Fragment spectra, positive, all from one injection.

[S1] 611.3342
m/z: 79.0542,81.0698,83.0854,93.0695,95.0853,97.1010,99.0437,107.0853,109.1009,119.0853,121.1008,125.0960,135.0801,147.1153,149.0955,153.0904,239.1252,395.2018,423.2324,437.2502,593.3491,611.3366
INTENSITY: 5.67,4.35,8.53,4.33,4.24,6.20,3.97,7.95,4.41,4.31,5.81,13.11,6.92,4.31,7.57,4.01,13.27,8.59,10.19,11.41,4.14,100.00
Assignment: Low-mass fragments fit 119.0853 C9H11+, 109.1009 C8H13+, 107.0853 C8H11+, 97.1010 C7H13+, 95.0853 C7H11+, 93.0695 C7H9+, 83.0854 C6H11+, 81.0698 C6H9+, 79.0542 C6H7+. Observed at 346 s.

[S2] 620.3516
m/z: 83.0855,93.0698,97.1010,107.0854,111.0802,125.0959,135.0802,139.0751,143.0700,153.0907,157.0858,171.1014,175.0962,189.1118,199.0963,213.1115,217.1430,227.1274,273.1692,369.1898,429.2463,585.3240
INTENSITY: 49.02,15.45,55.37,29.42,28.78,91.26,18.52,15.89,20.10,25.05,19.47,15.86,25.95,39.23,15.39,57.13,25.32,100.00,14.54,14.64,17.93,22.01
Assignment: Low-mass fragments fit 157.0858 C8H13O3+, 107.0854 C8H11+, 97.1010 C7H13+, 93.0698 C7H9+, 83.0855 C6H11+. Observed at 338 s.

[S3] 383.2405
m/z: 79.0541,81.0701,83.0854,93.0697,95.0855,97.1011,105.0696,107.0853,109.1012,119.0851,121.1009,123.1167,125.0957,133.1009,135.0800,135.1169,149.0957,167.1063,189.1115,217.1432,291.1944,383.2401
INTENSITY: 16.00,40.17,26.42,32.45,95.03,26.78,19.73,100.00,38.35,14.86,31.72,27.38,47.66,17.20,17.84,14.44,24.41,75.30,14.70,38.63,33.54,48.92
label: C6H7+,C6H9+,C6H11+,C7H9+,C7H11+,C7H13+,C8H9+,C8H11+,C8H13+,C9H11+,-,C9H15+,-,C10H13+,-,C10H15+,C10H13O+,C10H15O2+,C9H17O4+,C11H21O4+,C18H27O3+,C21H35O6+ (precursor)
Assignment: Tentative composition C21H35O6+. Another ion of the same compound would help confirm this. Observed at 350 s.

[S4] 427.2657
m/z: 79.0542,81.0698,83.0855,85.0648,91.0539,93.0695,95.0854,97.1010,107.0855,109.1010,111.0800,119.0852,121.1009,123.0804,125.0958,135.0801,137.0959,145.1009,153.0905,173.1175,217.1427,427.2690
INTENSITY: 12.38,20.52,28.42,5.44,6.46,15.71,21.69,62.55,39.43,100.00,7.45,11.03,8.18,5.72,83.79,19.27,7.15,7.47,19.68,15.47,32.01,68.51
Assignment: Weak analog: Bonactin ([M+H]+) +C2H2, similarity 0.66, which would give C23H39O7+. Formula candidates: C21H40NaO7+ (score 0.18, explains 100%). Low-mass fragments fit 173.1175 C9H17O3+, 145.1009 C11H13+, 119.0852 C9H11+, 109.1010 C8H13+, 107.0855 C8H11+, 97.1010 C7H13+, 95.0854 C7H11+, 93.0695 C7H9+, 91.0539 C7H7+, 85.0648 C5H9O+, 83.0855 C6H11+, 81.0698 C6H9+, 79.0542 C6H7+. Observed at 339 s.

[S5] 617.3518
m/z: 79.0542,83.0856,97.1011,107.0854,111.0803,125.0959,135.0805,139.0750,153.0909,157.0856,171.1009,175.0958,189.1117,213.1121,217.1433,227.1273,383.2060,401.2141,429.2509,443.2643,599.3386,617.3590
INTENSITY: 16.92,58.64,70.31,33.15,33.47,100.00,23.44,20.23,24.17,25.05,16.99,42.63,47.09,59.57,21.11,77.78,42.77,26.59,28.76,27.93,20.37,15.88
label: C6H7+,C6H11+,C7H13+,C8H11+,C7H11O+,-,-,C8H11O2+,C9H13O2+,C8H13O3+,C9H15O3+,C8H15O4+,C9H17O4+,C11H17O4+,C11H21O4+,C12H19O4+,C20H31O7+,C20H33O8+,-,C23H39O8+,C31H51O11+,C31H53O12+ (precursor)
Assignment: Tentative composition C31H53O12+. Observed at 349 s.

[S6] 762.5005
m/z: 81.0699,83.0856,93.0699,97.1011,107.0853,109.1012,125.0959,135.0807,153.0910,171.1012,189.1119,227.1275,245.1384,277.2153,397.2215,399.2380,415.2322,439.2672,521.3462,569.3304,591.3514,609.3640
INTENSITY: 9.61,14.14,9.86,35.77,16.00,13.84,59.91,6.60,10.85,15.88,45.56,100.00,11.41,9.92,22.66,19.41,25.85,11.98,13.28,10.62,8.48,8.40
label: C6H9+,C6H11+,C7H9+,C7H13+,C8H11+,C8H13+,-,-,C9H13O2+,C9H15O3+,C9H17O4+,C12H19O4+,C12H21O5+,C18H29O2+,C21H33O7+,C21H35O7+,C21H35O8+,C24H39O7+,-,-,-,-
Assignment: C39H72NO13+; most likely C39H68O13 as [M+NH4]+. No structure assigned. Observed at 334 s.

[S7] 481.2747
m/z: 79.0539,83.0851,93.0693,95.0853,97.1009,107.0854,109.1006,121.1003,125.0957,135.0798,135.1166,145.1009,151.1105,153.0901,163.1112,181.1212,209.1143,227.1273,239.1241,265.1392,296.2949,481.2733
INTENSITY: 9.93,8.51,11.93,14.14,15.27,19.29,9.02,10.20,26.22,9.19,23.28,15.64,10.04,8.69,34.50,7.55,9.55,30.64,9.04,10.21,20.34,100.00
label: C6H7+,C6H11+,C7H9+,C7H11+,C7H13+,C8H11+,C8H13+,-,-,-,C10H15+,C11H13+,-,C9H13O2+,C11H15O+,C11H17O2+,C10H18NaO3+,C12H19O4+,C11H20NaO4+,C13H22NaO4+,-,C24H42NaO8+ (precursor)
Assignment: C24H42NaO8+; most likely C24H42O8 as [M+Na]+. No structure assigned. Another ion of the same compound would help confirm this. Observed at 340 s.

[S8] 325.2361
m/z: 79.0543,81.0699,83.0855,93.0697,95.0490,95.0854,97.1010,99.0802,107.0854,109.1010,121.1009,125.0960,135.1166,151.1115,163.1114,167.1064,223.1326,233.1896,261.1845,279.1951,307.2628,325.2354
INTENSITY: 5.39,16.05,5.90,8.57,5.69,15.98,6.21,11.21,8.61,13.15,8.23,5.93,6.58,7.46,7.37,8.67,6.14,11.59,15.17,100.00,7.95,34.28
label: C6H7+,C6H9+,C6H11+,C7H9+,C6H7O+,C7H11+,C7H13+,C6H11O+,C8H11+,C8H13+,-,-,C10H15+,C10H15O+,C11H15O+,C10H15O2+,C13H19O3+,C16H25O+,C17H25O2+,C17H27O3+,-,C19H33O4+ (precursor)
Assignment: A weak lead: FA 17:3;O2 ethyl ester, C19H32O4, [M+H]+. Observed at 350 s.

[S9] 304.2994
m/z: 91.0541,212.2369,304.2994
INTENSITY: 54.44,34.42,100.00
label: C7H7+,C14H30N+,C21H38N+ (precursor)
Assignment: [M]+ of C21H38N: Benzododecinium, CCCCCCCCCCCC[N+](C)(C)Cc1ccccc1, or an isomer much like it. Observed at 349 s.
Chance of each structure for C21H38N [M]+: 0.97 Benzododecinium, CCCCCCCCCCCC[N+](C)(C)Cc1ccccc1; 0.03 other

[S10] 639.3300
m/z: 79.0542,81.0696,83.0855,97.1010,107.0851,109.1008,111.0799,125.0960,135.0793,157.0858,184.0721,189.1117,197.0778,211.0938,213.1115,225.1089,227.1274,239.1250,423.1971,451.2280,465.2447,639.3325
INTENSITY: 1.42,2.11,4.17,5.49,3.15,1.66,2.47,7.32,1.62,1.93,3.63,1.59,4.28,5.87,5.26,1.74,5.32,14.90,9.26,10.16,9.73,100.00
label: C6H7+,C6H9+,C6H11+,C7H13+,C8H11+,C8H13+,C7H11O+,-,-,C8H13O3+,C9H12O4+•,C9H17O4+,C8H14NaO4+,C9H16NaO4+,C11H17O4+,C10H18NaO4+,C12H19O4+,C11H20NaO4+,C20H32NaO8+,C22H36NaO8+,C23H38NaO8+,C31H52NaO12+ (precursor)
Assignment: C31H52NaO12+; most likely C31H52O12 as [M+Na]+. No structure assigned. Another ion of the same compound would help confirm this. Observed at 348 s.

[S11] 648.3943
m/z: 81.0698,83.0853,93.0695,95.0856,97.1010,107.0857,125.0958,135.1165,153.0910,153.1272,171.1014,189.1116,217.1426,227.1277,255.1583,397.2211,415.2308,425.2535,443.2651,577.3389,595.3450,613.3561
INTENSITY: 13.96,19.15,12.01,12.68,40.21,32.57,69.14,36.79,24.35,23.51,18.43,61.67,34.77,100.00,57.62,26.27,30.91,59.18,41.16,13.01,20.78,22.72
label: C6H9+,C6H11+,C7H9+,C7H11+,C7H13+,C8H11+,-,C10H15+,C9H13O2+,C10H17O+,C9H15O3+,C9H17O4+,C11H21O4+,C12H19O4+,C14H23O4+,C21H33O7+,C21H35O8+,C23H37O7+,C23H39O8+,C32H49O9+,C32H51O10+,C32H53O11+
Assignment: Tentative composition C32H58NO12+. Observed at 335 s.

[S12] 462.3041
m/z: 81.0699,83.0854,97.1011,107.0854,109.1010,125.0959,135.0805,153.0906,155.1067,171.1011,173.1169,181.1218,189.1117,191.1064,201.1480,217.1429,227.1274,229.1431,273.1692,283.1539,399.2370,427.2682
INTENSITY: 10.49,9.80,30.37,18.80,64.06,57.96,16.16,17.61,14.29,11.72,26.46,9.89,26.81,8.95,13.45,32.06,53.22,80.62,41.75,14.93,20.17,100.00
label: C6H9+,C6H11+,C7H13+,C8H11+,C8H13+,-,-,C9H13O2+,C9H15O2+,C9H15O3+,C9H17O3+,C11H17O2+,C9H17O4+,C12H15O2+,C11H21O3+,C11H21O4+,C12H19O4+,C12H21O4+,C14H25O5+,-,C21H35O7+,C23H39O7+
Assignment: C23H44NO8+; most likely C23H40O8 as [M+NH4]+. No structure assigned. Observed at 334 s.

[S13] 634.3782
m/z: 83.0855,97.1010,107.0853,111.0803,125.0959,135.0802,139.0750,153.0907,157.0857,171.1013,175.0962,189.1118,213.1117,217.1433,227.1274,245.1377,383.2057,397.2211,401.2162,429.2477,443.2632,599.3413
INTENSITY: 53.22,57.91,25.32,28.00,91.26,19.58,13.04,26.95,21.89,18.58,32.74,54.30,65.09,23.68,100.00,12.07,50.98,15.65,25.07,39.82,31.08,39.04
label: C6H11+,C7H13+,C8H11+,C7H11O+,-,-,C8H11O2+,C9H13O2+,C8H13O3+,C9H15O3+,C8H15O4+,C9H17O4+,C11H17O4+,C11H21O4+,C12H19O4+,C12H21O5+,C20H31O7+,C21H33O7+,C20H33O8+,C22H37O8+,C23H39O8+,C31H51O11+
Assignment: C31H56NO12+; most likely C31H52O12 as [M+NH4]+. No structure assigned. Observed at 348 s.

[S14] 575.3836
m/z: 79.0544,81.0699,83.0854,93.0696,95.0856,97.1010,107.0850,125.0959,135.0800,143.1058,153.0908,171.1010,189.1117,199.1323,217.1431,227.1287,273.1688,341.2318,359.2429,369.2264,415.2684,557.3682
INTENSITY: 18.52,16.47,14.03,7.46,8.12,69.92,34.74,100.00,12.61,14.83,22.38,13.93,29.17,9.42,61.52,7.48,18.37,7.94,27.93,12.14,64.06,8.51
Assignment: Low-mass fragments fit 107.0850 C8H11+, 97.1010 C7H13+, 95.0856 C7H11+, 93.0696 C7H9+, 83.0854 C6H11+, 81.0699 C6H9+, 79.0544 C6H7+. Observed at 353 s.

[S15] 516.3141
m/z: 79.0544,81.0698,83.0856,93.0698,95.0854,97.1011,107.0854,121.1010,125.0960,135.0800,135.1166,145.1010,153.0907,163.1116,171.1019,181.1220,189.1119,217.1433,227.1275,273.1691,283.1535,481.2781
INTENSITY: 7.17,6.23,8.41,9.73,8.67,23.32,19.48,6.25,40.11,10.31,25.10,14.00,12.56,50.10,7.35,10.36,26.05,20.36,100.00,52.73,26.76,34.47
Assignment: Formula candidates: C26H46NO9+ (score 0.34, explains 100%). Precursor loses H2O + NH3 to 481.2781. Low-mass fragments fit 171.1019 C9H15O3+, 163.1116 C11H15O+, 145.1010 C11H13+, 135.1166 C10H15+, 107.0854 C8H11+, 97.1011 C7H13+, 95.0854 C7H11+, 93.0698 C7H9+, 83.0856 C6H11+, 81.0698 C6H9+, 79.0544 C6H7+. Observed at 335 s.

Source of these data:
Organism listed for the study: Homo sapiens
Instrument: Q Exactive
Preparation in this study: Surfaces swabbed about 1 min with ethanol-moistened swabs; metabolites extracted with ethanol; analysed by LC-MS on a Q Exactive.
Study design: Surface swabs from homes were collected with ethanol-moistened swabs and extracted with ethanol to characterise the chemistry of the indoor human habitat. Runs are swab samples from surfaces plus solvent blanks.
Setting: house
Material: surface swab
Extract: ethanol
Title: Homechem LCMS data
Keywords: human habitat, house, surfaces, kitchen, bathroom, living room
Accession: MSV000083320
